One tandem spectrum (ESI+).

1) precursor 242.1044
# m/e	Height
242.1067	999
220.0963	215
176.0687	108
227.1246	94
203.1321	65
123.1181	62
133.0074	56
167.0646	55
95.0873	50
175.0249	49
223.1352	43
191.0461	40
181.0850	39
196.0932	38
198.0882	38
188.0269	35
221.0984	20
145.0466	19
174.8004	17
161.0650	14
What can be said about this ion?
By mass alone: 123.1181 C9H15+, 95.0873 C7H11+. Observed at 150 s.

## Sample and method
Sample origin: Homo sapiens
Mass spectrometer: maXis
Preparation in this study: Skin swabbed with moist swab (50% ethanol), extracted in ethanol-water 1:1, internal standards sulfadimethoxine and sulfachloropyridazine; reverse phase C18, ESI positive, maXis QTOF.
This injection: method: C18 reverse phase, ESI positive, maXis; clinical group: healthy; material: facial skin swab; extract: ethanol-water 1:1
Project: Shiseido skin samples
Tags: skin, beauty products
Accession: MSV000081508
